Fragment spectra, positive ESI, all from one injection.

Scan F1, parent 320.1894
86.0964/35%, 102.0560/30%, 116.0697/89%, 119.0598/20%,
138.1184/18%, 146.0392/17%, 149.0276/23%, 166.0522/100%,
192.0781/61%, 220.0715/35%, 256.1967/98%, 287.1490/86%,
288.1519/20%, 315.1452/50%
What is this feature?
C15H30NO4S+; most likely C15H29NO4S as [M+H]+. No structure assigned. Observed at 198 s.

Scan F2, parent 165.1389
82.0647/100% (C5H8N+ (C5H9N lost)), 83.0802/12%, 91.0504/14%, 95.0883/20%,
96.0793/41% (C6H10N+ (C4H7N lost)), 111.1157/57% (C8H15+ (C2H2N2 lost)), 120.0809/60% (C8H10N+ (C2H7N lost)), 121.0850/19%,
122.0857/18%, 124.0584/14%, 138.1263/28% (C9H16N+ (HCN lost)), 141.0730/13%,
147.0929/13%, 150.0784/14%
What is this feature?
C10H17N2+; most likely C10H16N2 as [M+H]+. No structure assigned. Confidence 0.84. Observed at 200 s.
Ranked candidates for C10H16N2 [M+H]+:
2-ethynyl-1,2,3,4,4a,5,6,7,8,8a-decahydro-1,5-naphthyridine, C#CC1CCC2NCCCC2N1 (0.14)
CC(C)C1=CC(C#N)N(C)CC1 (0.06)
2-(dimethylamino)octa-4,7-dienenitrile, C=CCC=CCC(C#N)N(C)C (0.04)
2-(5-ethyl-3,6-dihydro-2H-pyridin-1-yl)propanenitrile, CCC1=CCCN(C(C)C#N)C1 (0.04)
something else (0.72)

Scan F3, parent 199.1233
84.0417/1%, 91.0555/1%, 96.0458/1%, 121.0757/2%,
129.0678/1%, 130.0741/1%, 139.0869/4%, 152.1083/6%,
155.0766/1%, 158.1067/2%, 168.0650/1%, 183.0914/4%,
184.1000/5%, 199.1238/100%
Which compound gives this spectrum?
Tentative composition C13H15N2+. Observed at 201 s.

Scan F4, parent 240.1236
81.0698/4% (C6H9+), 84.0453/4%, 96.0420/7%, 111.1133/4%,
124.1096/5%, 126.0589/4%, 152.1080/34% (C9H14NO+ (C3H4O3 lost)), 155.0796/4%,
170.0989/4%, 198.1127/100% (C10H16NO3+ (C2H2O lost)), 199.1171/12%, 218.1319/5%,
228.0789/4%, 238.1287/5%
What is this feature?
C12H18NO4+; most likely C12H17NO4 as [M+H]+. No structure assigned. A better scan would help confirm this. Confidence 0.77. Observed at 201 s.

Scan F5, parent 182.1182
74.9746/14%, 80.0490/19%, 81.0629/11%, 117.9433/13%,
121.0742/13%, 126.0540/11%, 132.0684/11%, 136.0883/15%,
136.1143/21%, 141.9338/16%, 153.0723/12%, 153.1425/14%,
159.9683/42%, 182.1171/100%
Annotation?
Tentative composition C10H16NO2+. Observed at 202 s.

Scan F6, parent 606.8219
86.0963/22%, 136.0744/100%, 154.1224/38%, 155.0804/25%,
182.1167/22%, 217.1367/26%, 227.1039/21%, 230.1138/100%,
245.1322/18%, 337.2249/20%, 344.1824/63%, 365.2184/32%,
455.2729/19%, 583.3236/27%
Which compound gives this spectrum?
Small ions: 86.0963 C5H12N+. No formula scored well. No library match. Observed at 205 s.

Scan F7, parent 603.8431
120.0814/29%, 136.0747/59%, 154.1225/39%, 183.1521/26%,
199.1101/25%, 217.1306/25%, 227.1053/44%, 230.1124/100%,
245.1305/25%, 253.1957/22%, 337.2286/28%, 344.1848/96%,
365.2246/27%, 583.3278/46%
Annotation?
Small ions: 120.0814 C8H10N+. No formula scored well. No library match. Observed at 205 s.

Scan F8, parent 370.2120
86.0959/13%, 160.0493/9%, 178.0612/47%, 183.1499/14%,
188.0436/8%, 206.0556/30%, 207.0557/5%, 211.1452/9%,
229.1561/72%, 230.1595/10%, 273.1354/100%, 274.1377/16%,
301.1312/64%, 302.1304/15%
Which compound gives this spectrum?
Small ions: 86.0959 C5H12N+. Ranked ion formulas (unconfirmed): C21H28N3O3+ (78% of fragment height). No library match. Observed at 205 s.

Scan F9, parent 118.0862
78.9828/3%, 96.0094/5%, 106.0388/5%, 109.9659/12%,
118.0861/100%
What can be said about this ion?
Tentative composition C5H12NO2+. Observed at 206 s.

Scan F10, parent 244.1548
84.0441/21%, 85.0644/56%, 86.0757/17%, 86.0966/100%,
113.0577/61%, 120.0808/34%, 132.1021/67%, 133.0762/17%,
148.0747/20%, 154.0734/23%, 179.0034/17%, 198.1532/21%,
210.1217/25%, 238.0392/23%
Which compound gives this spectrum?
Tentative composition C12H22NO4+. Observed at 207 s.

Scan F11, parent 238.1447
109.0640/6% (C7H9O+), 110.0727/3%, 118.0885/2%, 119.0853/3%,
136.1105/5% (C9H14N+), 148.0735/11%, 150.1268/2%, 162.0845/3%,
175.9815/3%, 178.0437/3%, 178.1228/90% (C11H16NO+ (C2H4O2 lost)), 179.1219/7%,
233.0094/2%, 238.1442/100% (C13H20NO3+ precursor)
Best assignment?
C13H20NO3+; most likely C13H19NO3 as [M+H]+. No structure assigned. Confidence 0.84. Observed at 208 s.

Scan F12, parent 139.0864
80.0480/5% (C5H6N+ (C2H5NO lost)), 97.0742/8%, 100.0625/4%, 109.0753/12% (C6H9N2+ (CH2O lost)),
110.0793/5%, 120.0257/6%, 121.0489/6%, 121.0755/29% (C7H9N2+ (H2O lost)),
121.1023/5%, 122.0740/10%, 124.0554/4%, 139.0875/100% (C7H11N2O+ precursor)
What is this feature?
C7H11N2O+; most likely C7H10N2O as [M+H]+. No structure assigned. Confidence 0.88. Observed at 209 s.
Ranked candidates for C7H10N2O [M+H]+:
1-(5-methylidene-1,2-dihydropyrazol-3-yl)propan-2-one, C=C1C=C(CC(C)=O)NN1 (0.28)
(5-cyclopropyl-1H-imidazol-2-yl)methanol, OCc1ncc(C2CC2)[nH]1 (0.12)
CCc1cncc(CO)n1 (in silico) (0.04)
something else (0.56)

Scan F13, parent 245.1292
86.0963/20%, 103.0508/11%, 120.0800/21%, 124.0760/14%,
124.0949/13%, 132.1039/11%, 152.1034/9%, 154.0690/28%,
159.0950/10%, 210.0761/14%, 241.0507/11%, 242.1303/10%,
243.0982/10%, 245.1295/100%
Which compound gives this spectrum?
Ion formula C14H17N2O2+; adduct and structure open. A better scan would help confirm this. Observed at 211 s.

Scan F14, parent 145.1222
75.0443/16% (C3H7O2+ (C5H10 lost)), 83.0516/5%, 83.0829/5%, 89.0590/81%,
103.0757/23% (C5H11O2+ (C3H6 lost)), 104.0075/6%, 105.9492/5%, 107.0706/13%,
118.0647/5%, 121.0858/5%, 121.9647/9%, 122.0160/7%,
126.1249/7%, 145.1234/100% (C8H17O2+ precursor)
Identity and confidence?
C8H17O2+; most likely C8H16O2 as [M+H]+. No structure assigned. A better scan would help confirm this. Confidence 0.88. Observed at 213 s.
Ranked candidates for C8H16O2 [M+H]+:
octanoate, CCCCCCCC(=O)O (0.35)
Hexyl acetate, CCCCCCOC(C)=O (0.07)
Methyl heptanoate, CCCCCCC(=O)OC (0.05)
something else (0.53)

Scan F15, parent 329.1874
86.1007/3%, 94.0276/3%, 116.0691/3%, 120.0792/4% (C8H10N+),
148.0760/89% (C9H10NO+), 149.0784/11%, 185.1689/5%, 208.0980/68% (C11H14NO3+),
209.1005/5%, 244.1286/5%, 278.1295/3%, 283.1821/3%,
303.1189/4%, 329.1873/100% (C19H25N2O3+ precursor)
What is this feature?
Tentative composition C19H25N2O3+. Confidence 0.67. Observed at 215 s.

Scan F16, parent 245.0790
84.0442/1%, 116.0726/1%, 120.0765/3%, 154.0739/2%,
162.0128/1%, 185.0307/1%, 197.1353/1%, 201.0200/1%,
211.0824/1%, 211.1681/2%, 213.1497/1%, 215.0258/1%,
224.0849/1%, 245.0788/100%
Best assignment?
Ion formula C12H14NaO4+; adduct and structure open. This ion alone may not settle the call. Observed at 219 s.

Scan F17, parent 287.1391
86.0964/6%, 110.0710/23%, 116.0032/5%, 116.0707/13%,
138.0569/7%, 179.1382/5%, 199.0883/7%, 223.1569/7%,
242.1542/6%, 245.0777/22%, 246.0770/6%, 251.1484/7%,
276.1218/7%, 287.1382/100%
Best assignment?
Tentative composition C16H19N2O3+. Observed at 220 s.

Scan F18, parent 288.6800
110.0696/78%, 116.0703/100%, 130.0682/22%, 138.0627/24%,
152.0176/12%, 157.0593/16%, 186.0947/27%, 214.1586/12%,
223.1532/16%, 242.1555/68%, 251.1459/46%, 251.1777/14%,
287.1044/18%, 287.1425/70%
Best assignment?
No formula scored well. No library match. Observed at 222 s.

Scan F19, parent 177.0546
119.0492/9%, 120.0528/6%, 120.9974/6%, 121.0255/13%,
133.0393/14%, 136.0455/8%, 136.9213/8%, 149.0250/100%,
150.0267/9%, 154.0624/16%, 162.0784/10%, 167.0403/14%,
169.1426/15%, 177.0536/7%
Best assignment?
Ion formula C10H9O3+; adduct and structure open. A better scan would help confirm this. Some main peaks are unassigned, so the spectrum may be mixed. Observed at 224 s.

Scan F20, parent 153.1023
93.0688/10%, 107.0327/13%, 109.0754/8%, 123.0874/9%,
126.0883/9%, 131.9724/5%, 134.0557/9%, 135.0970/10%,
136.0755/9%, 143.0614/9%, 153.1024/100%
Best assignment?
Ion formula C8H13N2O+; adduct and structure open. A better scan would help confirm this. Observed at 227 s.

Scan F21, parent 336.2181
91.0563/6%, 119.0500/9% (C8H7O+), 120.0561/4%, 123.0464/6%,
136.0760/72% (C8H10NO+ tyrosine immonium), 137.0759/5%, 155.1450/10%, 165.0505/27%,
167.0411/3%, 182.0818/100% (C9H12NO3+ from *NC(Cc1ccc(O)cc1)C(=O)O), 183.0885/3%, 244.1419/4%,
244.1684/5% (C16H22NO+ (C3H8O3 lost)), 277.0721/3%
Best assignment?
[M+H]+ of C19H29NO4, probably C10:0 N-Acyl Tyrosine, CCCCCCCCCC(=O)NC(Cc1ccc(O)cc1)C(=O)O. Likely class: Carboxylic acids and derivatives. Confidence 0.74. Observed at 230 s.
Ranked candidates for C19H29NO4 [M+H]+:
C10:0 N-Acyl Tyrosine, CCCCCCCCCC(=O)NC(Cc1ccc(O)cc1)C(=O)O (0.74)
something else (0.26)

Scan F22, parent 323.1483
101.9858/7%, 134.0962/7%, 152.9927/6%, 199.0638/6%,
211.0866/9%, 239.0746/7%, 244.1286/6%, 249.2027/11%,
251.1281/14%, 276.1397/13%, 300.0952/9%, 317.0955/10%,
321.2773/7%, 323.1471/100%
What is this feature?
Tentative composition C15H24NaO6+. This ion alone may not settle the call. Observed at 232 s.

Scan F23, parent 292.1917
103.0558/2%, 106.0581/2%, 107.0515/2%, 119.0518/3%,
120.0800/91% (C8H10N+), 121.0827/9%, 127.1120/10% (C8H15O+), 131.0478/3%,
166.0861/100% (C9H12NO2+), 167.0880/12%, 212.2599/2%, 219.9035/2%,
248.0635/2%, 275.1950/2%
What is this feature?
[M+H]+ of C17H25NO3; best candidate, uncertain: Phe-C8:0, CCCCCCCC(=O)NC(Cc1ccccc1)C(=O)O. Confidence 0.69. Observed at 233 s.
Ranked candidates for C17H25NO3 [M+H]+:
Phe-C8:0, CCCCCCCC(=O)NC(Cc1ccccc1)C(=O)O (0.69)
something else (0.31)

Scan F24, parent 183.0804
81.0335/2%, 95.0443/2%, 105.0327/100% (C7H5O+ (C6H6 lost)), 106.0353/7%,
120.0823/2%, 140.0720/2%, 148.1021/2%, 151.0853/2%,
155.1576/2%, 157.0489/2%, 159.9693/5%, 162.0087/4%,
164.0714/3%, 183.0813/89% (C13H11O+ precursor)
Best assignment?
[M+H]+ of C13H10O; best candidate, uncertain: Benzophenone, O=C(c1ccccc1)c1ccccc1. Likely class: Benzene and substituted derivatives. A better scan would help confirm this. Confidence 0.70. Observed at 235 s.
Ranked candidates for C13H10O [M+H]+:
Benzophenone, O=C(c1ccccc1)c1ccccc1 (0.70)
1-phenylhepta-3,5-diyn-1-one, CC#CC#CCC(=O)c1ccccc1 (0.06)
2-cyclopenta-2,4-dien-1-ylidene-1-phenylethanone, O=C(C=C1C=CC=C1)c1ccccc1 (0.04)
C=C1C=CC=C1C(=O)c1ccccc1 (in silico) (0.03)
something else (0.17)

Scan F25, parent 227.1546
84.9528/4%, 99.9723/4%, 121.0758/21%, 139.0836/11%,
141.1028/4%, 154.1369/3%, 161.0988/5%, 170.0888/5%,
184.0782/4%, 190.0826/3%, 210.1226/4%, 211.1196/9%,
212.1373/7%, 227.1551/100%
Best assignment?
Tentative composition C15H19N2+. Observed at 236 s.

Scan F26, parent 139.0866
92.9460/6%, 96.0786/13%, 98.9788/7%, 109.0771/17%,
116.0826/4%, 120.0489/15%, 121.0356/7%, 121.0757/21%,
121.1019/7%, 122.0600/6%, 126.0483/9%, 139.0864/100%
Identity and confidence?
C7H11N2O+; most likely C7H10N2O as [M+H]+. No structure assigned. Observed at 244 s.

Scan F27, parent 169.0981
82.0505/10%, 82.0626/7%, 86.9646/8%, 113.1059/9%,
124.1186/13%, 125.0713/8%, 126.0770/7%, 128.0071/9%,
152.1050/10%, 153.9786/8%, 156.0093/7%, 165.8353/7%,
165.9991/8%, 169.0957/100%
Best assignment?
Tentative composition C8H13N2O2+. A better scan would help confirm this. Observed at 247 s.

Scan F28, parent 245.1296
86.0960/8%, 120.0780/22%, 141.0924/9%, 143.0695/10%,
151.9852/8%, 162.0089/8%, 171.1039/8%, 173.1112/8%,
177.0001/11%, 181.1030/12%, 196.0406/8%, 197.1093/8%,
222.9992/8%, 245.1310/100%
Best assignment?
Ion formula C14H17N2O2+; adduct and structure open. A better scan would help confirm this. Observed at 249 s.

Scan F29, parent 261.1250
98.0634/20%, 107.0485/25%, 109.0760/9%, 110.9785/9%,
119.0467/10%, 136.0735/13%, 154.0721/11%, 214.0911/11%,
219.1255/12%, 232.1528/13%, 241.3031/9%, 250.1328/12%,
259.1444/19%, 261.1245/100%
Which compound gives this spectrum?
[M+H]+ of C14H16N2O3; a weak lead is cyclo(tyrosyl-prolyl), O=C1NC(Cc2ccc(O)cc2)C(=O)N2CCCC12 or something close to it. Observed at 255 s.

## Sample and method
Source: Escherichia coli
Instrument: maXis 4G
Preparation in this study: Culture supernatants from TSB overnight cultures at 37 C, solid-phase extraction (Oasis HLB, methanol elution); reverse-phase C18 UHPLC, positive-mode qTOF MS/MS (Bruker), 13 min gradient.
Material: culture supernatant
Extract: solid-phase extraction, methanol eluate
Medium: tryptic soy broth
Project: AMG Bloom Attack
